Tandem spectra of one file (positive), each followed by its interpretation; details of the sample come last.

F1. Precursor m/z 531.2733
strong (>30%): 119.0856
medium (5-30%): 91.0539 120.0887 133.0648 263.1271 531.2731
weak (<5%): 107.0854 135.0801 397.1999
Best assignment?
Fragments with one fitting formula: 119.0856 C9H11+, 91.0539 C7H7+. Ranked ion formulas (unconfirmed): C25H43N2O8S+ (100% of fragment height). Retention 8.8 min.

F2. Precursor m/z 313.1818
strong (>30%): 91.0541 [C7H7+]
medium (5-30%): 85.1004 [C6H13+] 92.0580 105.0690 [C8H9+] 107.0483 [C7H7O+] 171.0118 [C7H7O3S+] 177.0218 185.0259 [C8H9O3S+] 294.2143 313.1828 [C17H29O3S+ (precursor)]
Which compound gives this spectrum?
[M+H]+ of C17H28O3S; probably 4-undecylbenzenesulfonic acid, CCCCCCCCCCCc1ccc(S(=O)(=O)O)cc1 or a near isomer. Estimated probability 0.74. Retention 9.2 min.
Candidates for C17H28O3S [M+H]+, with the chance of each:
  4-undecylbenzenesulfonic acid, CCCCCCCCCCCc1ccc(S(=O)(=O)O)cc1 0.74
  not listed 0.26

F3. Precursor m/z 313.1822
strong (>30%): 91.0541 [C7H7+]
medium (5-30%): 71.0856 [C5H11+] 85.1005 [C6H13+] 105.0699 [C8H9+] 107.0495 [C7H7O+] 171.0113 [C7H7O3S+] 199.0432 [C9H11O3S+] 313.1815 [C17H29O3S+ (precursor)]
weak (<5%): 57.0698 [C4H9+] 295.2235
Annotation?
[M+H]+ of C17H28O3S; probably 4-undecylbenzenesulfonic acid, CCCCCCCCCCCc1ccc(S(=O)(=O)O)cc1 or a near isomer. Estimated probability 0.74. Retention 9.2 min.
Candidates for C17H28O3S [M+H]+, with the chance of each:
  4-undecylbenzenesulfonic acid, CCCCCCCCCCCc1ccc(S(=O)(=O)O)cc1 0.74
  not listed 0.26

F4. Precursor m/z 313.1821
strong (>30%): 91.0544 [C7H7+]
medium (5-30%): 81.0706 [C6H9+] 85.1016 [C6H13+] 105.0706 [C8H9+] 313.1825 [C17H29O3S+ (precursor)]
weak (<5%): 95.0860 147.0915 159.0123 177.0227 259.2176
Best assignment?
[M+H]+ of C17H28O3S; probably 4-undecylbenzenesulfonic acid, CCCCCCCCCCCc1ccc(S(=O)(=O)O)cc1 or a near isomer. Estimated probability 0.72. Retention 9.0 min.
Candidates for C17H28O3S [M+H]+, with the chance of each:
  4-undecylbenzenesulfonic acid, CCCCCCCCCCCc1ccc(S(=O)(=O)O)cc1 0.72
  not listed 0.28

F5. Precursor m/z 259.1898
strong (>30%): 101.0594 [C5H9O2+] 111.0440 [C6H7O2+] 129.0543 [C6H9O3+] 147.0647 [C6H11O4+]
medium (5-30%): 55.0540 [C4H7+] 57.0696 [C4H9+] 71.0853 [C5H11+] 83.0490 [C5H7O+] 102.0654 112.0492
What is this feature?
[M+H]+ of C14H26O4; probably Mono(2-ethylhexyl) adipate, CCCCC(CC)COC(=O)CCCCC(=O)O or a near isomer. Estimated probability 0.82. Retention 9.3 min.
Candidates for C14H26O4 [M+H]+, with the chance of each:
  Mono(2-ethylhexyl) adipate, CCCCC(CC)COC(=O)CCCCC(=O)O 0.40
  Diisobutyl adipate, CC(C)COC(=O)CCCCC(=O)OCC(C)C 0.04
  not listed 0.56

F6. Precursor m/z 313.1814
strong (>30%): 91.0542 [C7H7+] 105.0696 [C8H9+] 185.0261 [C8H9O3S+]
medium (5-30%): 79.0561 103.0551 [C8H7+] 104.0618 107.0488 [C7H7O+] 169.0328 257.1186 313.1836 [C17H29O3S+ (precursor)]
Best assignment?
Tentatively 4-undecylbenzenesulfonic acid, CCCCCCCCCCCc1ccc(S(=O)(=O)O)cc1 or a related isomer (C17H28O3S, [M+H]+). A better scan would help confirm this. Estimated probability 0.69. Retention 9.3 min.
Candidates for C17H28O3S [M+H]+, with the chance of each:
  4-undecylbenzenesulfonic acid, CCCCCCCCCCCc1ccc(S(=O)(=O)O)cc1 0.69
  not listed 0.31

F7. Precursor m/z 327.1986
strong (>30%): 91.0540 [C7H7+]
medium (5-30%): 57.0699 [C4H9+] 71.0857 [C5H11+] 85.1010 [C6H13+] 92.0572 105.0717 107.0489 [C7H7O+] 327.2000 [C18H31O3S+ (precursor)]
weak (<5%): 159.0116
What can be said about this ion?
C18H31O3S+; most likely C18H30O3S as [M+H]+. No structure assigned. Class: Benzene and substituted derivatives. Estimated probability 0.88. Retention 9.6 min.
Candidates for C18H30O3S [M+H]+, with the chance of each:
  2-dodecylbenzenesulfonic acid, CCCCCCCCCCCCc1ccccc1S(=O)(=O)O 0.44
  Dodecylbenzenesulfonic acid, CCCCCCCCCCCCc1ccc(S(=O)(=O)O)cc1 0.05
  1-phenyldodecane-5-sulfonic acid, CCCCCCCC(CCCCc1ccccc1)S(=O)(=O)O 0.03
  not listed 0.48

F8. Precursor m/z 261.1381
strong (>30%): 183.0913 [C12H11N2+ (C6H6 lost)] 261.1380 [C18H17N2+ (precursor)]
medium (5-30%): 128.0615 [C10H8+•] 129.0692 [C10H9+] 154.0646 [C11H8N+] 156.0803 [C11H10N+] 201.1020
weak (<5%): 115.0537 [C9H7+] 117.0568 155.0618
Which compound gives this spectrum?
Tentatively 2,5-dibenzylpyrazine, c1ccc(Cc2cnc(Cc3ccccc3)cn2)cc1 or a related isomer (C18H16N2, [M+H]+). Estimated probability 0.58. Retention 9.0 min.
Candidates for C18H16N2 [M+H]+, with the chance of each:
  2,5-dibenzylpyrazine, c1ccc(Cc2cnc(Cc3ccccc3)cn2)cc1 0.37
  4,6-dibenzylpyrimidine, c1ccc(Cc2cc(Cc3ccccc3)ncn2)cc1 0.04
  not listed 0.59

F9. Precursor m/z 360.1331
strong (>30%): 167.0598 [C11H7N2+] 185.0707 [C11H9N2O+] 314.1277 [C20H16N3O+ (CH2O2 lost)] 360.1324 [C21H18N3O3+ (precursor)]
medium (5-30%): 140.0495 [C10H6N+] 168.0629 186.0746 213.0664 [C12H9N2O2+] 315.1309
weak (<5%): 169.0779
Which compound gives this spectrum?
Likely O=C(NC(Cc1ccccc1)C(=O)O)c1nccc2c1[nH]c1ccccc12 (C21H17N3O3, [M+H]+). Estimated probability 0.73. Retention 8.8 min.
Candidates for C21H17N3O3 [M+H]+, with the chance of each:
  O=C(NC(Cc1ccccc1)C(=O)O)c1nccc2c1[nH]c1ccccc12 0.73
  O=C(NC(Cc1ccccc1)C(=O)O)c1cc2c(cn1)[nH]c1ccccc12 0.06
  not listed 0.21

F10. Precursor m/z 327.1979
strong (>30%): 91.0540 [C7H7+]
medium (5-30%): 57.0695 [C4H9+] 85.1006 [C6H13+] 105.0691 [C8H9+] 327.1983 [C18H31O3S+ (precursor)]
weak (<5%): 71.0863 92.0577 107.0479 132.0915 159.0107
Best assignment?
[M+H]+ of C18H30O3S; probably Dodecylbenzenesulfonic acid, CCCCCCCCCCCCc1ccc(S(=O)(=O)O)cc1 or a near isomer. A better scan would help confirm this. Estimated probability 0.85. Retention 9.5 min.
Candidates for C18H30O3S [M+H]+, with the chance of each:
  Dodecylbenzenesulfonic acid, CCCCCCCCCCCCc1ccc(S(=O)(=O)O)cc1 0.85
  not listed 0.15

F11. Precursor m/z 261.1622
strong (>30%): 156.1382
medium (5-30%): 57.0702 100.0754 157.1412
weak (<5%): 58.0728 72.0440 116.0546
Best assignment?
Ranked ion formulas (unconfirmed): C12H25N2O2S+ (78% of fragment height). The first would be C12H24N2O2S as [M+H]+. If C12H25N2O2S+: main product ions: 156.1382 C9H18NO+, 100.0754 C5H10NO+, 72.0440 C3H6NO+, 57.0702 C4H9+. Retention 8.8 min.

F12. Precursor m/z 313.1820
strong (>30%): 91.0543 [C7H7+]
medium (5-30%): 57.0695 [C4H9+] 81.0694 [C6H9+] 95.0497 [C6H7O+] 105.0687 107.0481 171.0102 [C7H7O3S+] 185.0269 [C8H9O3S+] 295.2258 313.1812 [C17H29O3S+ (precursor)]
What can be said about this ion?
[M+H]+ of C17H28O3S; probably 4-undecylbenzenesulfonic acid, CCCCCCCCCCCc1ccc(S(=O)(=O)O)cc1 or a near isomer. Class: Benzene and substituted derivatives. Estimated probability 0.73. Retention 9.3 min.
Candidates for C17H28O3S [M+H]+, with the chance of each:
  4-undecylbenzenesulfonic acid, CCCCCCCCCCCc1ccc(S(=O)(=O)O)cc1 0.73
  not listed 0.27

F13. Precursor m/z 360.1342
strong (>30%): 167.0596 [C11H7N2+] 185.0701 [C11H9N2O+] 314.1280 [C20H16N3O+ (CH2O2 lost)] 360.1339 [C21H18N3O3+ (precursor)]
medium (5-30%): 140.0507 168.0681 186.0718 213.0645 315.1281
weak (<5%): 81.0738
Annotation?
Likely O=C(NC(Cc1ccccc1)C(=O)O)c1nccc2c1[nH]c1ccccc12 (C21H17N3O3, [M+H]+). Class: Carboxylic acids and derivatives. Estimated probability 0.73. Retention 8.9 min.
Candidates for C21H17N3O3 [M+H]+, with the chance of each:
  O=C(NC(Cc1ccccc1)C(=O)O)c1nccc2c1[nH]c1ccccc12 0.73
  O=C(NC(Cc1ccccc1)C(=O)O)c1cc2c(cn1)[nH]c1ccccc12 0.06
  not listed 0.21

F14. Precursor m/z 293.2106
strong (>30%): 293.2110 [C18H29O3+ (precursor)]
medium (5-30%): 79.0537 [C6H7+] 91.0541 [C7H7+] 95.0500 [C6H7O+] 95.0833 107.0497 [C7H7O+] 108.0582 109.0654 [C7H9O+] 121.0642 [C8H9O+] 139.1101
Annotation?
Tentative composition C18H29O3+. Estimated probability 0.90. Retention 9.2 min.

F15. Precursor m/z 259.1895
strong (>30%): 101.0595 [C5H9O2+] 111.0439 [C6H7O2+] 129.0545 [C6H9O3+] 147.0651 [C6H11O4+]
medium (5-30%): 83.0493 [C5H7O+] 130.0577
weak (<5%): 55.0545 71.0850 102.0631 148.0685
What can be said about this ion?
[M+H]+ of C14H26O4; probably Mono(2-ethylhexyl) adipate, CCCCC(CC)COC(=O)CCCCC(=O)O or a near isomer. Estimated probability 0.82. Retention 9.3 min.
Candidates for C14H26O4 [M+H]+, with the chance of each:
  Mono(2-ethylhexyl) adipate, CCCCC(CC)COC(=O)CCCCC(=O)O 0.40
  Diisobutyl adipate, CC(C)COC(=O)CCCCC(=O)OCC(C)C 0.04
  not listed 0.56

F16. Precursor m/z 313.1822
strong (>30%): 91.0541 [C7H7+]
medium (5-30%): 105.0695 [C8H9+] 313.1818 [C17H29O3S+ (precursor)]
weak (<5%): 57.0699 [C4H9+] 71.0844 85.1005 92.0565 107.0487 131.0848 159.0107
What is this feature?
[M+H]+ of C17H28O3S; probably 4-undecylbenzenesulfonic acid, CCCCCCCCCCCc1ccc(S(=O)(=O)O)cc1 or a near isomer. Estimated probability 0.75. Retention 9.1 min.
Candidates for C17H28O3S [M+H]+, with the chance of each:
  4-undecylbenzenesulfonic acid, CCCCCCCCCCCc1ccc(S(=O)(=O)O)cc1 0.75
  not listed 0.25

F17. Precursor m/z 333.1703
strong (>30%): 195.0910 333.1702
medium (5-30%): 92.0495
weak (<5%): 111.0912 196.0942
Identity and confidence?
Ranked ion formulas (unconfirmed): C20H21N4O+ (73% of fragment height). The first would be C20H20N4O as [M+H]+. If C20H21N4O+: fragment formulas: 195.0910 C13H11N2+, 111.0912 C6H11N2+, 92.0495 C6H6N+. Retention 8.7 min.

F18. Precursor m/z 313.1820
strong (>30%): 91.0539 [C7H7+]
medium (5-30%): 57.0701 [C4H9+] 85.1014 [C6H13+] 92.0574 105.0695 [C8H9+] 177.0205 313.1808 [C17H29O3S+ (precursor)]
weak (<5%): 71.0844 107.0477 159.0107 [C6H7O3S+]
Annotation?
[M+H]+ of C17H28O3S; probably 4-undecylbenzenesulfonic acid, CCCCCCCCCCCc1ccc(S(=O)(=O)O)cc1 or a near isomer. Estimated probability 0.74. Retention 9.1 min.
Candidates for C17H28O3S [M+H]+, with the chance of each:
  4-undecylbenzenesulfonic acid, CCCCCCCCCCCc1ccc(S(=O)(=O)O)cc1 0.74
  not listed 0.26

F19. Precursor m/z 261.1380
strong (>30%): 183.0912 [C12H11N2+ (C6H6 lost)] 261.1382 [C18H17N2+ (precursor)]
medium (5-30%): 128.0619 [C10H8+•] 129.0690 [C10H9+] 154.0652 [C11H8N+] 155.0624 156.0805 [C11H10N+] 201.1020
weak (<5%): 91.0542 [C7H7+] 117.0577
What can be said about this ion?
Tentatively 2,5-dibenzylpyrazine, c1ccc(Cc2cnc(Cc3ccccc3)cn2)cc1 or a related isomer (C18H16N2, [M+H]+). Estimated probability 0.58. Retention 9.0 min.
Candidates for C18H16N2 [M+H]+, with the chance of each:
  2,5-dibenzylpyrazine, c1ccc(Cc2cnc(Cc3ccccc3)cn2)cc1 0.37
  4,6-dibenzylpyrimidine, c1ccc(Cc2cc(Cc3ccccc3)ncn2)cc1 0.04
  not listed 0.59

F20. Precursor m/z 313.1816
strong (>30%): 91.0539 [C7H7+] 295.2249
medium (5-30%): 85.1001 92.0570 105.0702 [C8H9+] 107.0488 [C7H7O+] 171.0108 [C7H7O3S+] 199.0409 277.2153 313.1802 [C17H29O3S+ (precursor)]
Identity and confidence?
[M+H]+ of C17H28O3S; probably 4-undecylbenzenesulfonic acid, CCCCCCCCCCCc1ccc(S(=O)(=O)O)cc1 or a near isomer. Class: Benzene and substituted derivatives. A better scan would help confirm this. Estimated probability 0.70. Retention 9.3 min.
Candidates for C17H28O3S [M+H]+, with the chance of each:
  4-undecylbenzenesulfonic acid, CCCCCCCCCCCc1ccc(S(=O)(=O)O)cc1 0.70
  not listed 0.30

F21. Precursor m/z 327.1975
strong (>30%): 91.0542 [C7H7+]
medium (5-30%): 57.0703 [C4H9+] 71.0862 [C5H11+] 85.1021 [C6H13+] 92.0604 105.0690 [C8H9+] 107.0495 [C7H7O+] 185.0307 199.0423 [C9H11O3S+] 327.1994 [C18H31O3S+ (precursor)]
What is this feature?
C18H31O3S+; most likely C18H30O3S as [M+H]+. No structure assigned. Estimated probability 0.76. Retention 9.4 min.
Candidates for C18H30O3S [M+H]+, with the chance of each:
  2-dodecylbenzenesulfonic acid, CCCCCCCCCCCCc1ccccc1S(=O)(=O)O 0.36
  Dodecylbenzenesulfonic acid, CCCCCCCCCCCCc1ccc(S(=O)(=O)O)cc1 0.04
  not listed 0.60

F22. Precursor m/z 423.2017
strong (>30%): 185.0709 [C11H9N2O+] 280.1434 [C17H18N3O+] 308.1386 [C18H18N3O2+]
medium (5-30%): 167.0598 [C11H7N2+] 213.0657 [C12H9N2O2+] 281.1484 309.1406
weak (<5%): 168.0629 186.0720 195.0549
Annotation?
Tentatively CC(C)CC(NC(=O)c1cc2c(cn1)[nH]c1ccccc12)C(=O)N1CCCC1C(=O)O or a related isomer (C23H26N4O4, [M+H]+). Estimated probability 0.66. Retention 8.7 min.
Candidates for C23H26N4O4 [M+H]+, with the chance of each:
  CC(C)CC(NC(=O)c1cc2c(cn1)[nH]c1ccccc12)C(=O)N1CCCC1C(=O)O 0.66
  CCC(C)C(NC(=O)c1cc2c(cn1)[nH]c1ccccc12)C(=O)N1CCCC1C(=O)O 0.06
  not listed 0.28

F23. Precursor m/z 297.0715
strong (>30%): 214.9944 [C7H7N2O2S2+ (C6H10 lost)]
medium (5-30%): 55.0545 [C4H7+] 83.0852 [C6H11+] 91.0537 [C7H7+] 95.0865 113.0955 [C7H13O+] 134.0060 [C7H4NS+] 135.0798 [C9H11O+] 152.0179 215.9789
What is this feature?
[M+H]+ of C13H16N2O2S2; best candidate, uncertain: N-cyclohexyl-1,3-benzothiazole-2-sulfonamide, O=S(=O)(NC1CCCCC1)c1nc2ccccc2s1. Estimated probability 0.55. Retention 9.0 min.
Candidates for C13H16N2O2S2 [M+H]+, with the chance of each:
  N-cyclohexyl-1,3-benzothiazole-2-sulfonamide, O=S(=O)(NC1CCCCC1)c1nc2ccccc2s1 0.55
  not listed 0.45

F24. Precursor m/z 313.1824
strong (>30%): 91.0539 [C7H7+]
medium (5-30%): 92.0571 105.0697 [C8H9+] 107.0490 [C7H7O+] 313.1836 [C17H29O3S+ (precursor)]
weak (<5%): 57.0703 71.0855 85.1019 [C6H13+] 159.0129 259.2187
What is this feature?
[M+H]+ of C17H28O3S; probably 4-undecylbenzenesulfonic acid, CCCCCCCCCCCc1ccc(S(=O)(=O)O)cc1 or a near isomer. Class: Benzene and substituted derivatives. Estimated probability 0.74. Retention 9.0 min.
Candidates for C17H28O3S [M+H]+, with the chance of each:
  4-undecylbenzenesulfonic acid, CCCCCCCCCCCc1ccc(S(=O)(=O)O)cc1 0.74
  not listed 0.26

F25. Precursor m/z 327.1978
strong (>30%): 91.0542 [C7H7+]
medium (5-30%): 57.0702 [C4H9+] 85.1020 [C6H13+] 92.0567 177.0235 327.2009 [C18H31O3S+ (precursor)]
weak (<5%): 105.0690 185.0280
Annotation?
C18H31O3S+; most likely C18H30O3S as [M+H]+. No structure assigned. Estimated probability 0.74. Retention 9.6 min.
Candidates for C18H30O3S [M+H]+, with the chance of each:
  2-dodecylbenzenesulfonic acid, CCCCCCCCCCCCc1ccccc1S(=O)(=O)O 0.44
  not listed 0.56

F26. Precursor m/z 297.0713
strong (>30%): 134.0053 [C7H4NS+] 214.9933 [C7H7N2O2S2+ (C6H10 lost)]
medium (5-30%): 83.0851 [C6H11+] 152.0157 [C7H6NOS+]
weak (<5%): 55.0541 95.0856 135.0077 215.9797 215.9932 [C11H6NS2+ (C2H11NO2 lost)] 216.9897
Best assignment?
[M+H]+ of C13H16N2O2S2; best candidate, uncertain: N-cyclohexyl-1,3-benzothiazole-2-sulfonamide, O=S(=O)(NC1CCCCC1)c1nc2ccccc2s1. Estimated probability 0.57. Retention 8.9 min.
Candidates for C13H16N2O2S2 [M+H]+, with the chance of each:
  N-cyclohexyl-1,3-benzothiazole-2-sulfonamide, O=S(=O)(NC1CCCCC1)c1nc2ccccc2s1 0.57
  not listed 0.43

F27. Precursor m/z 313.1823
strong (>30%): 91.0544 [C7H7+]
medium (5-30%): 57.0698 [C4H9+] 92.0575 105.0703 [C8H9+] 107.0495 [C7H7O+] 159.0119 [C6H7O3S+] 171.0105 [C7H7O3S+] 185.0260 [C8H9O3S+] 295.2255 313.1822 [C17H29O3S+ (precursor)]
Best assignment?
[M+H]+ of C17H28O3S; probably 4-undecylbenzenesulfonic acid, CCCCCCCCCCCc1ccc(S(=O)(=O)O)cc1 or a near isomer. Class: Benzene and substituted derivatives. Estimated probability 0.74. Retention 9.3 min.
Candidates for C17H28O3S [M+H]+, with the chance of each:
  4-undecylbenzenesulfonic acid, CCCCCCCCCCCc1ccc(S(=O)(=O)O)cc1 0.74
  not listed 0.26

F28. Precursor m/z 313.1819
strong (>30%): 91.0540 [C7H7+]
medium (5-30%): 71.0854 [C5H11+] 107.0484 [C7H7O+] 177.0204 313.1827 [C17H29O3S+ (precursor)]
weak (<5%): 57.0705 [C4H9+] 85.1009 [C6H13+] 92.0574 105.0697 [C8H9+] 159.0102
What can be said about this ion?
[M+H]+ of C17H28O3S; probably 4-undecylbenzenesulfonic acid, CCCCCCCCCCCc1ccc(S(=O)(=O)O)cc1 or a near isomer. Class: Benzene and substituted derivatives. Estimated probability 0.74. Retention 9.0 min.
Candidates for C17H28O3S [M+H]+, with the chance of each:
  4-undecylbenzenesulfonic acid, CCCCCCCCCCCc1ccc(S(=O)(=O)O)cc1 0.74
  not listed 0.26

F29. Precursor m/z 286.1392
strong (>30%): 88.0214 [C3H6NS+] 159.0043 [C5H7N2S2+] 196.0247 204.0614 [C7H14N3S2+ (C6H10 lost)] 241.0824 [C11H17N2S2+ (C2H7N lost)] 286.1390 [C13H24N3S2+ (precursor)]
medium (5-30%): 115.0322 [C4H7N2S+] 115.9619 [C3H2NS2+] 156.1385 167.9924
Best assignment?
C13H24N3S2+; most likely C13H23N3S2 as [M+H]+. No structure assigned. Estimated probability 0.90. Retention 8.9 min.
Candidates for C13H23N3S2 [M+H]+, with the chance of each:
  CN(C)C(=S)C(=NC1CCCCC1)C(=S)N(C)C (in silico) 0.19
  not listed 0.81

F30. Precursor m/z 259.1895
strong (>30%): 101.0596 [C5H9O2+] 111.0437 [C6H7O2+] 129.0544 [C6H9O3+] 147.0648 [C6H11O4+]
medium (5-30%): 83.0492 [C5H7O+]
weak (<5%): 55.0551 [C4H7+] 71.0859 102.0631 130.0576 148.0686
Best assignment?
[M+H]+ of C14H26O4; probably Mono(2-ethylhexyl) adipate, CCCCC(CC)COC(=O)CCCCC(=O)O or a near isomer. Estimated probability 0.83. Retention 9.3 min.
Candidates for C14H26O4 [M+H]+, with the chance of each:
  Mono(2-ethylhexyl) adipate, CCCCC(CC)COC(=O)CCCCC(=O)O 0.40
  Diisobutyl adipate, CC(C)COC(=O)CCCCC(=O)OCC(C)C 0.04
  not listed 0.56

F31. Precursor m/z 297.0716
strong (>30%): 214.9938 [C7H7N2O2S2+ (C6H10 lost)]
medium (5-30%): 83.0856 [C6H11+] 134.0056 [C7H4NS+] 152.0160 [C7H6NOS+] 215.9957
weak (<5%): 55.0544 [C4H7+] 90.0343 91.0545 216.9911
What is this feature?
[M+H]+ of C13H16N2O2S2; best candidate, uncertain: N-cyclohexyl-1,3-benzothiazole-2-sulfonamide, O=S(=O)(NC1CCCCC1)c1nc2ccccc2s1. Class: Benzothiazoles. Estimated probability 0.56. Retention 8.9 min.
Candidates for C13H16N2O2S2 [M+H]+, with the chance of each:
  N-cyclohexyl-1,3-benzothiazole-2-sulfonamide, O=S(=O)(NC1CCCCC1)c1nc2ccccc2s1 0.56
  not listed 0.44

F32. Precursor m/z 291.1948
strong (>30%): 105.0699 [C8H9+] 131.0851 [C10H11+]
medium (5-30%): 91.0539 [C7H7+] 106.0759 115.0533 [C9H7+] 145.1008 [C11H13+] 155.0853 [C12H11+] 237.1639 [C18H21+ (3 H2O lost)] 275.2013
weak (<5%): 184.0439
Best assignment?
C18H27O3+; most likely C18H26O3 as [M+H]+. No structure assigned. Estimated probability 0.80. Retention 8.8 min.

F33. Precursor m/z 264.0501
strong (>30%): 97.0646 [C6H9O+] 167.9935 [C7H6NS2+ (C6H8O lost)] 222.0405 [C11H12NS2+ (C2H2O lost)]
medium (5-30%): 79.0204 [C2H7OS+] 135.0126 166.9866 223.0415 264.0500 [C13H14NOS2+ (precursor)]
weak (<5%): 95.0868 116.0529 [C5H10NS+]
Identity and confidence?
C13H14NOS2+; most likely C13H13NOS2 as [M+H]+. No structure assigned. Estimated probability 0.76. Retention 9.0 min.

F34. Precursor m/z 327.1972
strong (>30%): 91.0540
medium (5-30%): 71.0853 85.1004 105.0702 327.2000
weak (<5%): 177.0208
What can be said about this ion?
Fragments with one fitting formula: 105.0702 C8H9+, 91.0540 C7H7+, 85.1004 C6H13+, 71.0853 C5H11+. Often a marker: 91.0540 (benzyl or tropylium); isomers are possible. Retention 9.5 min.

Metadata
Source: Streptomyces sp. BRA-346
Acquired on: ESI-qQTOF Impact II
Treatment: sodium butyrate
Medium: A1 medium
Dose: 50 uM
Study: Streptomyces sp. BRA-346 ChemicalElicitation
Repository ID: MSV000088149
